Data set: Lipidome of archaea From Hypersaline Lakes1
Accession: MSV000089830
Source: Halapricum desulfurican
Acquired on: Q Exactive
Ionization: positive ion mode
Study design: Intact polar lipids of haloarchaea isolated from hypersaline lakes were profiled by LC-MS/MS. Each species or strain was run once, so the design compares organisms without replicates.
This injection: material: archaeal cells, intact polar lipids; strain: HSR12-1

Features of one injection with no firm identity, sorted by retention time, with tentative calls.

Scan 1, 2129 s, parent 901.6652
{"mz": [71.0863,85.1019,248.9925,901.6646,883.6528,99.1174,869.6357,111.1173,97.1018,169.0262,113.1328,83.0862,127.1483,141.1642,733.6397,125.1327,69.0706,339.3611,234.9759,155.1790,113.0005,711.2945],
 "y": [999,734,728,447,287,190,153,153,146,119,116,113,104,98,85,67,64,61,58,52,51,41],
 "label": ["C5H11+","C6H13+","","C47H99O11P2+ precursor","","C7H15+","","C8H15+","C7H13+","C4H10O5P+","C8H17+","C6H11+","C9H19+","C10H21+","C46H85O6+","C9H17+","C5H9+","","","","CH6O4P+",""]}
Best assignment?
Tentatively PGP-Me, COP(=O)(O)OCC(O)COP(=O)(O)OCC(COCCC(C)CCCC(C)CCCC(C)CCCC(C)C)OCCC(C)CCCC(C)CCCC(C)CCCC(C)C or a related isomer (C47H98O11P2, [M+H]+). Confidence 0.54.
Chance of each structure for C47H98O11P2 [M+H]+: PGP-Me, COP(=O)(O)OCC(O)COP(=O)(O)OCC(COCCC(C)CCCC(C)CCCC(C)CCCC(C)C)OCCC(C)CCCC(C)CCCC(C)CCCC(C)C 54%; none of these 46%

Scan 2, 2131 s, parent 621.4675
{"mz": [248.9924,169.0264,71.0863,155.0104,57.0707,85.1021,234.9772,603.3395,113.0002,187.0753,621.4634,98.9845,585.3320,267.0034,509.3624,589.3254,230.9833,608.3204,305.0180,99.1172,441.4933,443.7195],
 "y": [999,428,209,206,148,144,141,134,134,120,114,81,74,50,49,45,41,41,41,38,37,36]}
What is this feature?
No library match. Formula: undetermined. Fragments with one fitting formula: 85.1021 C6H13+, 71.0863 C5H11+.

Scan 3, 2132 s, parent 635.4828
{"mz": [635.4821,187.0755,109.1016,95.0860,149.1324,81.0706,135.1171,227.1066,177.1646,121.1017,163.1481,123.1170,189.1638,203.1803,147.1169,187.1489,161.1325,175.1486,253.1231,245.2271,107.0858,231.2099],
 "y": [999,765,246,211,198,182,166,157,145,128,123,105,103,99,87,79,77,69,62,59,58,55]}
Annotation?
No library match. Formula: undetermined. Fragments with one fitting formula: 135.1171 C10H15+, 123.1170 C9H15+, 121.1017 C9H13+, 109.1016 C8H13+, 107.0858 C8H11+, 95.0860 C7H11+, 81.0706 C6H9+.

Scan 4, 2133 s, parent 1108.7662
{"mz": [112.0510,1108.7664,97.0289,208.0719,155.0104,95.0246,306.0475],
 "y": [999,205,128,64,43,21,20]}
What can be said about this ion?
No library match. Formula: undetermined. Fragments with one fitting formula: 112.0510 C4H6N3O+, 97.0289 C5H5O2+.

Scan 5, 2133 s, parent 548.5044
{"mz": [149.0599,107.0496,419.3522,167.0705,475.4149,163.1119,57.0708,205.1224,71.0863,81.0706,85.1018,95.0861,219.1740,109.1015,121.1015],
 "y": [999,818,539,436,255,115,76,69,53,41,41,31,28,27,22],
 "label": ["C9H9O2+","C7H7O+","","C9H11O3+","","C11H15O+","C4H9+","C13H17O2+","C5H11+","C6H9+","C6H13+","","","",""]}
What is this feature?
Likely Irganox 1076, CCCCCCCCCCCCCCCCCCOC(=O)CCc1cc(C(C)(C)C)c(O)c(C(C)(C)C)c1 or a close isomer (C35H62O3, [M+NH4]+). Confidence 0.73.
Chance of each structure for C35H62O3 [M+NH4]+: Irganox 1076, CCCCCCCCCCCCCCCCCCOC(=O)CCc1cc(C(C)(C)C)c(O)c(C(C)(C)C)c1 73%; octadecyl 3-(2,3-ditert-butyl-4-hydroxyphenyl)propanoate, CCCCCCCCCCCCCCCCCCOC(=O)CCc1ccc(O)c(C(C)(C)C)c1C(C)(C)C 5%; none of these 22%

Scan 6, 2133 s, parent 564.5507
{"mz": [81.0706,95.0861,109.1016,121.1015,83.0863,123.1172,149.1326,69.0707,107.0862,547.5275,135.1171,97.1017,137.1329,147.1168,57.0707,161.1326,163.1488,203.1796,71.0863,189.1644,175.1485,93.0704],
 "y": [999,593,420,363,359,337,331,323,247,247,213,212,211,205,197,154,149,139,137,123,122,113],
 "label": ["C6H9+","C7H11+","C8H13+","C9H13+","C6H11+","C9H15+","C11H17+","C5H9+","C8H11+","C40H67+ loss of NH3","C10H15+","C7H13+","C10H17+","C11H15+","C4H9+","C12H17+","C12H19+","C15H23+","C5H11+","C14H21+","C13H19+","C7H9+"]}
Which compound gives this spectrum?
Best ion formula, uncertain: C40H70N+. Confidence 0.78.

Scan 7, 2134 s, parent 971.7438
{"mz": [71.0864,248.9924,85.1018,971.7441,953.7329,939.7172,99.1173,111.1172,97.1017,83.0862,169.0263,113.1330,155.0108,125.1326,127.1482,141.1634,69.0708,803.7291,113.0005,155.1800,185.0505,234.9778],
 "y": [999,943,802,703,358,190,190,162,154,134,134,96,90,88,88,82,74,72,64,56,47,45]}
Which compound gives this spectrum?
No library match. Formula: undetermined. Fragments with one fitting formula: 155.1800 C11H23+, 125.1326 C9H17+, 113.1330 C8H17+, 111.1172 C8H15+, 99.1173 C7H15+, 97.1017 C7H13+, 85.1018 C6H13+, 83.0862 C6H11+, 71.0864 C5H11+.

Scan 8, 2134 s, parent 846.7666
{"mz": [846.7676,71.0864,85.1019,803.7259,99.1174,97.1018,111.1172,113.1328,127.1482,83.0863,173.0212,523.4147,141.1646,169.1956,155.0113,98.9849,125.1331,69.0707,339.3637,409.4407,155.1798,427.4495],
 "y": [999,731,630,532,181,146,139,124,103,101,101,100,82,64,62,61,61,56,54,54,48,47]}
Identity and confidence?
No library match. Formula: undetermined. Fragments with one fitting formula: 169.1956 C12H25+, 155.1798 C11H23+, 141.1646 C10H21+, 125.1331 C9H17+, 113.1328 C8H17+, 111.1172 C8H15+, 99.1174 C7H15+, 97.1018 C7H13+, 85.1019 C6H13+, 83.0863 C6H11+.

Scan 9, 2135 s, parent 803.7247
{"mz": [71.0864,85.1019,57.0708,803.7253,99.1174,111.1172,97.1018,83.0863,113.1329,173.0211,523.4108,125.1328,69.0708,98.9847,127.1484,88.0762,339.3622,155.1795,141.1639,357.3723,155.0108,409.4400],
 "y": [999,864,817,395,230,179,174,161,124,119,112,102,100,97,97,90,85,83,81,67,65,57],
 "label": ["C5H11+","C6H13+","C4H9+","C48H100O6P+ precursor","C7H15+","C8H15+","C7H13+","C6H11+","C8H17+","C3H10O6P+","","C9H17+","C5H9+","H4O4P+","C9H19+","","","C11H23+","C10H21+","","C3H8O5P+",""]}
Which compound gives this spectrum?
Best ion formula, uncertain: C48H100O6P+. Confidence 0.56.

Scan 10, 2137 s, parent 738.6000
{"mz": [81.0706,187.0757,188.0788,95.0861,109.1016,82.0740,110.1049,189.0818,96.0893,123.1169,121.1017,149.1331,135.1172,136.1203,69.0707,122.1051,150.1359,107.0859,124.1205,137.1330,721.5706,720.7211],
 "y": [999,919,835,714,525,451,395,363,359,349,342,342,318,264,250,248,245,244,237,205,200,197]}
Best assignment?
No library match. Formula: undetermined. Fragments with one fitting formula: 149.1331 C11H17+, 137.1330 C10H17+, 135.1172 C10H15+, 123.1169 C9H15+, 121.1017 C9H13+, 109.1016 C8H13+, 107.0859 C8H11+, 95.0861 C7H11+, 81.0706 C6H9+, 69.0707 C5H9+.

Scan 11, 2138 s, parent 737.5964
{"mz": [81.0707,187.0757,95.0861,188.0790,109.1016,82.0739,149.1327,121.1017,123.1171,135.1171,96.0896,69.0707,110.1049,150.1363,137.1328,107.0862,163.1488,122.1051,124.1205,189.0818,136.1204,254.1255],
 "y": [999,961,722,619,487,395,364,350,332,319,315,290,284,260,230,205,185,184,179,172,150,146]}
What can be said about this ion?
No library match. Formula: undetermined. Fragments with one fitting formula: 163.1488 C12H19+, 149.1327 C11H17+, 137.1328 C10H17+, 135.1171 C10H15+, 123.1171 C9H15+, 121.1017 C9H13+, 109.1016 C8H13+, 107.0862 C8H11+, 95.0861 C7H11+, 81.0707 C6H9+.

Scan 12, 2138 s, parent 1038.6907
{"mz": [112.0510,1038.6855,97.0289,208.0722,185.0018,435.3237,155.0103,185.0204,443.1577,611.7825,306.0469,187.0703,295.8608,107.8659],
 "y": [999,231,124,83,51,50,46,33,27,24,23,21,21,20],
 "label": ["C4H6N3O+","C52H102N3O13P2+ precursor","C5H5O2+","C9H10N3O3+","","C25H43N2O4+","","","","","","","",""]}
What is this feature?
Tentatively CDP-2,3-bis-O-(phytanyl)-glycerol, CC(C)CCCC(C)CCCC(C)CCCC(C)CCOCC(COP(=O)(O)OP(=O)(O)OCC1OC(n2ccc(N)nc2=O)C(O)C1O)OCCC(C)CCCC(C)CCCC(C)CCCC(C)C or a related isomer (C52H101N3O13P2, [M+H]+). Confidence 0.51.
Chance of each structure for C52H101N3O13P2 [M+H]+: CDP-2,3-bis-O-(phytanyl)-glycerol, CC(C)CCCC(C)CCCC(C)CCCC(C)CCOCC(COP(=O)(O)OP(=O)(O)OCC1OC(n2ccc(N)nc2=O)C(O)C1O)OCCC(C)CCCC(C)CCCC(C)CCCC(C)C 30%; none of these 70%

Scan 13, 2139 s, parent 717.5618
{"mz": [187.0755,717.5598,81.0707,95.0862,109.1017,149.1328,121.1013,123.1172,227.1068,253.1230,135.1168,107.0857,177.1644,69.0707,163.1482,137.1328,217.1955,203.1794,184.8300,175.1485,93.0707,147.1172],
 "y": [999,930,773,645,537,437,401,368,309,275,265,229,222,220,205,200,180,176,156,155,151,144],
 "label": ["C12H11O2+","C51H73O2+ precursor","C6H9+","C7H11+","C8H13+","C11H17+","C9H13+","C9H15+","C15H15O2+","C17H17O2+","C10H15+","C8H11+","C13H21+","C5H9+","C12H19+","C10H17+","C16H25+","C15H23+","","C13H19+","C7H9+","C11H15+"]}
Which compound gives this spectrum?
Tentatively MK-8, CC(C)=CCCC(C)=CCCC(C)=CCCC(C)=CCCC(C)=CCCC(C)=CCCC(C)=CCCC(C)=CCC1=C(C)C(=O)c2ccccc2C1=O or a related isomer (C51H72O2, [M+H]+). Confidence 0.51.
Chance of each structure for C51H72O2 [M+H]+: MK-8, CC(C)=CCCC(C)=CCCC(C)=CCCC(C)=CCCC(C)=CCCC(C)=CCCC(C)=CCCC(C)=CCC1=C(C)C(=O)c2ccccc2C1=O 42%; CCC(C)=CCCC(C)=CCCC(C)=CCCC(C)=CCCC(C)=CCCC(C)=CCCC(C)=CCCC(C)=CCC1=CC(=O)c2ccccc2C1=O 7%; CC(C)=CCCC(C)=CCCC(C)=CCCC(C)=CCCC(C)=CCCC(C)=CCCC(C)=CCCC(C)=CCC1=CC(=O)c2c(C)cccc2C1=O 5%; none of these 46%

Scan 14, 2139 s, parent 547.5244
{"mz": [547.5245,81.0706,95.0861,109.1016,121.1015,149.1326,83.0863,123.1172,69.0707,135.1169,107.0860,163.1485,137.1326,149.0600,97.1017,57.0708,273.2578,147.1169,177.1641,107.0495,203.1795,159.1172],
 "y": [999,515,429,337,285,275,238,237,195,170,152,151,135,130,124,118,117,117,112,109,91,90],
 "label": ["C40H67+ precursor","C6H9+","C7H11+","C8H13+","C9H13+","C11H17+","C6H11+","C9H15+","C5H9+","C10H15+","C8H11+","C12H19+","C10H17+","","C7H13+","C4H9+","","C11H15+","C13H21+","","C15H23+","C12H15+"]}
Best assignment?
Best ion formula, uncertain: C40H67+. This ion alone may not settle the call. Confidence 0.68.

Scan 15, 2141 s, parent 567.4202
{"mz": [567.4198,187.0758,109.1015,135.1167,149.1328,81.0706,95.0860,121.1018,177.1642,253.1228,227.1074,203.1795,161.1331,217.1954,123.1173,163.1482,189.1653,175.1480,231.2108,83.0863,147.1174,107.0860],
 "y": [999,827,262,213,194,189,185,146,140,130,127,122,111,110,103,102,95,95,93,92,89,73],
 "label": ["C40H55O2+ precursor","C12H11O2+","C8H13+","C10H15+","C11H17+","C6H9+","C7H11+","C9H13+","C13H21+","C17H17O2+","C15H15O2+","C15H23+","C12H17+","C16H25+","C9H15+","C12H19+","C14H21+","C13H19+","","C6H11+","C11H15+","C8H11+"]}
What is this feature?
Best ion formula, uncertain: C40H55O2+. Confidence 0.81.

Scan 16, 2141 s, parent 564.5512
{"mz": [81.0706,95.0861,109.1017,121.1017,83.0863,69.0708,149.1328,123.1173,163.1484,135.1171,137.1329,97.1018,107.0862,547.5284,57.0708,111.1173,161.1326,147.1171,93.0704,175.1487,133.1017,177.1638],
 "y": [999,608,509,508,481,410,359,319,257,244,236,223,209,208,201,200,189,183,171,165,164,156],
 "label": ["C6H9+","C7H11+","C8H13+","C9H13+","C6H11+","C5H9+","C11H17+","C9H15+","C12H19+","C10H15+","C10H17+","C7H13+","C8H11+","","C4H9+","C8H15+","C12H17+","C11H15+","C7H9+","C13H19+","C10H13+","C13H21+"]}
Best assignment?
Best ion formula, uncertain: C40H70N+. Confidence 0.78.

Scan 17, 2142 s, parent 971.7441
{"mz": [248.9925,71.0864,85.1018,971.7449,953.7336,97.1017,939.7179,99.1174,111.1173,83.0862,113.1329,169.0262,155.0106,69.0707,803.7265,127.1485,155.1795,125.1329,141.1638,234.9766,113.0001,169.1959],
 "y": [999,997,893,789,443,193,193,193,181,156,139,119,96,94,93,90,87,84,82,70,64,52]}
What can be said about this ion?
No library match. Formula: undetermined. Fragments with one fitting formula: 169.1959 C12H25+, 127.1485 C9H19+, 125.1329 C9H17+, 113.1329 C8H17+, 111.1173 C8H15+, 99.1174 C7H15+, 97.1017 C7H13+, 85.1018 C6H13+, 83.0862 C6H11+, 71.0864 C5H11+, 69.0707 C5H9+.

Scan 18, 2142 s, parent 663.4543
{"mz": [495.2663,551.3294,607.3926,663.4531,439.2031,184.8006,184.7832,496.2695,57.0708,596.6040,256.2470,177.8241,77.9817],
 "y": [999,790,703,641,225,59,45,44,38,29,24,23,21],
 "label": ["","C34H48O4P+","C38H56O4P+ loss of C4H8","C42H64O4P+ precursor","","","","","","","","",""]}
Which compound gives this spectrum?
Likely Tris(2,4-di-tert-butylphenyl)phosphate, CC(C)(C)c1ccc(OP(=O)(Oc2ccc(C(C)(C)C)cc2C(C)(C)C)Oc2ccc(C(C)(C)C)cc2C(C)(C)C)c(C(C)(C)C)c1 (C42H63O4P, [M+H]+). Confidence 0.79.
Chance of each structure for C42H63O4P [M+H]+: Tris(2,4-di-tert-butylphenyl)phosphate, CC(C)(C)c1ccc(OP(=O)(Oc2ccc(C(C)(C)C)cc2C(C)(C)C)Oc2ccc(C(C)(C)C)cc2C(C)(C)C)c(C(C)(C)C)c1 79%; tris(3,5-ditert-butylphenyl) phosphate, CC(C)(C)c1cc(OP(=O)(Oc2cc(C(C)(C)C)cc(C(C)(C)C)c2)Oc2cc(C(C)(C)C)cc(C(C)(C)C)c2)cc(C(C)(C)C)c1 4%; none of these 17%

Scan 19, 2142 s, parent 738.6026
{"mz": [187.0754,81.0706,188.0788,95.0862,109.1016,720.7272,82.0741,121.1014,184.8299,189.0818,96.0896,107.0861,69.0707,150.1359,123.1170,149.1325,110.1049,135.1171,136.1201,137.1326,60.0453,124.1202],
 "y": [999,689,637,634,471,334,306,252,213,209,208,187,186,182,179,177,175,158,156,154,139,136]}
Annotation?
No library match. Formula: undetermined. Fragments with one fitting formula: 135.1171 C10H15+, 123.1170 C9H15+, 121.1014 C9H13+, 109.1016 C8H13+, 107.0861 C8H11+, 95.0862 C7H11+, 81.0706 C6H9+, 69.0707 C5H9+.

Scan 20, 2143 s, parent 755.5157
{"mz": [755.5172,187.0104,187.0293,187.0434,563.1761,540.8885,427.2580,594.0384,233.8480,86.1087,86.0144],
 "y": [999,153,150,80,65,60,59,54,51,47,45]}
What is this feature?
Best ion formula, uncertain: C51H72KO2+. This ion alone may not settle the call.

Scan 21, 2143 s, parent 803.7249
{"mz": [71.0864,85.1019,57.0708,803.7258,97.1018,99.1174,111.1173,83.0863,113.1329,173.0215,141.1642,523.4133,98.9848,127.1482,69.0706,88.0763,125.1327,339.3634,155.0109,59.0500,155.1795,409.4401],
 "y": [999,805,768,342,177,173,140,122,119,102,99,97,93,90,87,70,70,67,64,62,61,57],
 "label": ["C5H11+","C6H13+","C4H9+","C48H100O6P+ precursor","C7H13+","C7H15+","C8H15+","C6H11+","C8H17+","C3H10O6P+","C10H21+","C28H60O6P+","H4O4P+","C9H19+","C5H9+","","C9H17+","C23H47O+","C3H8O5P+","C3H7O+","C11H23+",""]}
What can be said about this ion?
Best ion formula, uncertain: C48H100O6P+. Confidence 0.56.

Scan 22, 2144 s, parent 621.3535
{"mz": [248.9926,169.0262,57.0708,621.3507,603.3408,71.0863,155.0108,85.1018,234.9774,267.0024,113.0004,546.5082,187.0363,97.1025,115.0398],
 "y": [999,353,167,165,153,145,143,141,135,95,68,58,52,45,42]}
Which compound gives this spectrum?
Ion C27H59O11P2+, likely [M+H]+ of C27H58O11P2; structure open.
